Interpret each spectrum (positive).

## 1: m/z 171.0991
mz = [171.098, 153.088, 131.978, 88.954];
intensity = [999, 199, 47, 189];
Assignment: Tentative composition C7H16NaO3+. A better scan would help confirm this. Retention time: 2.0 min.

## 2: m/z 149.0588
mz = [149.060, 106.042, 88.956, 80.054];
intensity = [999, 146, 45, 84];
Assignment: Tentative composition C9H9O2+. Retention time: 2.0 min.
Structure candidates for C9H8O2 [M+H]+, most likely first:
C=Cc1c(O)cc2c(c1C)O2 (0.17)
none of these (0.83)

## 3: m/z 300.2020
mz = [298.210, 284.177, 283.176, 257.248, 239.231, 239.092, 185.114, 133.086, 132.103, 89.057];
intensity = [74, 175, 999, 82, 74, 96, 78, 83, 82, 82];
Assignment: Tentative composition C12H30NO7+. This ion alone may not settle the call. Retention time: 2.1 min.
Peaks:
m/z 283.176 C12H27O7+ (loss of NH3)
m/z 133.086 C6H13O3+

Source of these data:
Organism or sample type: Homo sapiens
MS platform: maXis
Preparation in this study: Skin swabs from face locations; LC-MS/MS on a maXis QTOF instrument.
Time: day 1, 0 hours after first use
Treatment: Colgate facial cleanser
Material: facial skin swab
Dataset: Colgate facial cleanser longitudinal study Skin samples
Tags: Facial cleanser, skin, temporal
